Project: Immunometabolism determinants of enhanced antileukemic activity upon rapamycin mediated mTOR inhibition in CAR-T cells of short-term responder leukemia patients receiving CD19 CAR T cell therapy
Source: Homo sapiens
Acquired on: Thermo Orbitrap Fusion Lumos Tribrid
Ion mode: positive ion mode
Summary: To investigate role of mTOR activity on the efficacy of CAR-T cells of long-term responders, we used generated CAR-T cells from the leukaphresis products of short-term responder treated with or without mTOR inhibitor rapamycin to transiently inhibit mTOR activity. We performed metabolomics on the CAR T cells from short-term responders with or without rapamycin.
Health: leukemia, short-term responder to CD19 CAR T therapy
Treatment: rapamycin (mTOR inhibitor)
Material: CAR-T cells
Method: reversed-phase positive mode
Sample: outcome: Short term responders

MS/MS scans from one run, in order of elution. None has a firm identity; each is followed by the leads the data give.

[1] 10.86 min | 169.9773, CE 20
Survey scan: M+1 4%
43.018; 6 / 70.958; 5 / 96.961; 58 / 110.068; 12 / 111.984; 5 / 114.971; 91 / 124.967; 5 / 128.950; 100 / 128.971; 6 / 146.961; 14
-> Likely inorganic or metal-containing ion.

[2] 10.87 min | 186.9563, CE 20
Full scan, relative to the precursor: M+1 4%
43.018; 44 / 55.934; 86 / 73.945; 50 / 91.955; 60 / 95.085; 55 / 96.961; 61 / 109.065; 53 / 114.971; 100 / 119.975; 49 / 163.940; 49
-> Likely inorganic or metal-containing ion.

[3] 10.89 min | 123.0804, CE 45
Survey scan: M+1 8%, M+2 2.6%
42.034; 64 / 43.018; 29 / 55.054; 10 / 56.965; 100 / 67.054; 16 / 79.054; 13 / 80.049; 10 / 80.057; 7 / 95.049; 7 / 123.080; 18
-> Likely formula C8H10O ([M+H]+, ion C8H11O+). Much of the strong signal is not assigned to this ion.

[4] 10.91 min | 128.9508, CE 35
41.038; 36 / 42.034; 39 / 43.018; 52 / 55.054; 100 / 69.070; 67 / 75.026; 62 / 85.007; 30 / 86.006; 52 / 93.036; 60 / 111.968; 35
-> No confident formula. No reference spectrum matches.

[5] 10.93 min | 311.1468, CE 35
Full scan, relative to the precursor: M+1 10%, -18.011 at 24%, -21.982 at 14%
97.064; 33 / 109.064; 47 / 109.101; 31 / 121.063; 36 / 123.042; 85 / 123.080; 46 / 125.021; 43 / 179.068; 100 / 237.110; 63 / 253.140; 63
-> Likely formula C14H24O6 ([M+Na]+, ion C14H24NaO6+). A better scan would help confirm this.
Peak assignments: 253.140 C12H22NaO4+ | 237.110 C11H18NaO4+ | 179.068 C8H12NaO3+ | 125.021 C4H6NaO3+ | 123.080 C8H11O+ | 123.042 C5H8NaO2+ | 121.063 C6H10NaO+ | 109.101 C8H13+ | 109.064 C7H9O+ | 97.064 C6H9O+

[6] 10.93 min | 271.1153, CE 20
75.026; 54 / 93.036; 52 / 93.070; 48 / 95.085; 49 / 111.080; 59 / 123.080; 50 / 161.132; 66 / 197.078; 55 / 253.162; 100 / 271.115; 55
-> Best ion formula, uncertain: C11H20NaO6+. This spectrum alone may not be enough to confirm it. The spectrum may be mixed.
Peak assignments: 271.115 C11H20NaO6+ precursor | 197.078 C8H14NaO4+ | 123.080 C8H11O+ | 111.080 C7H11O+ | 95.085 C7H11+ | 93.070 C7H9+

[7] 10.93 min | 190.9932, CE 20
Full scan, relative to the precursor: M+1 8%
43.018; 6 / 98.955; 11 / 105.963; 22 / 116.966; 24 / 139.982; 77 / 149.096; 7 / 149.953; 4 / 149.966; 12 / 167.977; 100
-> Likely inorganic or metal-containing ion.

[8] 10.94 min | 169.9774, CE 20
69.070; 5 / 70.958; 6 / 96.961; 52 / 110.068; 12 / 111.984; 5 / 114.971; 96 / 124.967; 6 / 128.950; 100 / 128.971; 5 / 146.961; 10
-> Likely inorganic or metal-containing ion.

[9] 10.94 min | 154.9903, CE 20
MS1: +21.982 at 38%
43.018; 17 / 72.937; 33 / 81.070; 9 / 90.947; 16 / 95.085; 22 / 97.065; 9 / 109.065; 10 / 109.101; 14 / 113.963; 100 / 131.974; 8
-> Low-mass fragments fit 43.018 C2H3O+. No confident formula. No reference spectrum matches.

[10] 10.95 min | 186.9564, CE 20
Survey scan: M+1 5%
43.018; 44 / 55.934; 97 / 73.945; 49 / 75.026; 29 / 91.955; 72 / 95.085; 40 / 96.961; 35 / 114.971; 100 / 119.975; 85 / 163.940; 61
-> Likely inorganic or metal-containing ion.

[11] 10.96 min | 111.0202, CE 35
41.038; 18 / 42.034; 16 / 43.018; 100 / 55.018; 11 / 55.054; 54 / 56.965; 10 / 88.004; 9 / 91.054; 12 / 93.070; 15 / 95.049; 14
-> Low-mass fragments fit 55.018 C3H3O+, 43.018 C2H3O+. No confident formula. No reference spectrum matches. The spectrum may be mixed.

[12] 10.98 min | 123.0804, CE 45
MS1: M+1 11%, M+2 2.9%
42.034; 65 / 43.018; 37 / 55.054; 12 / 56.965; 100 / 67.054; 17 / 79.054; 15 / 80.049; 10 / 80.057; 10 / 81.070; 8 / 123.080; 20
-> Likely formula C8H10O ([M+H]+, ion C8H11O+). Much of the strong signal is not assigned to this ion.

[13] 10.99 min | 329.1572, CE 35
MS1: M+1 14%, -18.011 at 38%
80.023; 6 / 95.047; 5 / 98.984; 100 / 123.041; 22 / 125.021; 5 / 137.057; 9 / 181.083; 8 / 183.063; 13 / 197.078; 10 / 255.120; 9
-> Best ion formula, uncertain: C14H26NaO7+. Another ion of the same compound would help confirm this.
Peak assignments: 255.120 C11H20NaO5+ | 197.078 C8H14NaO4+ | 183.063 C7H12NaO4+ | 181.083 C8H14NaO3+ | 137.057 C6H10NaO2+ | 125.021 C4H6NaO3+ | 123.041 C5H8NaO2+ | 95.047 C4H8NaO+

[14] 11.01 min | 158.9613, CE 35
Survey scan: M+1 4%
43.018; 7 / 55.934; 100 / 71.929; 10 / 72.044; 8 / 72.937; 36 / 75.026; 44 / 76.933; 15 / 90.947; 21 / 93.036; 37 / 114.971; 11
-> Probably not a sample metabolite as such: iron adduct ion, FeC3H5NO3+.

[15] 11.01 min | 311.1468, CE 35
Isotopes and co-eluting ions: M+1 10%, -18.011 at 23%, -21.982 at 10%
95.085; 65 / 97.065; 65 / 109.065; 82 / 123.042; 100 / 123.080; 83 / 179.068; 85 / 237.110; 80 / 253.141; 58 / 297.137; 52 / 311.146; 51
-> Best ion formula, uncertain: C14H24NaO6+.
Peak assignments: 311.146 C14H24NaO6+ precursor | 253.141 C12H22NaO4+ | 237.110 C11H18NaO4+ | 179.068 C8H12NaO3+ | 123.080 C8H11O+ | 123.042 C5H8NaO2+ | 109.065 C7H9O+ | 97.065 C6H9O+ | 95.085 C7H11+
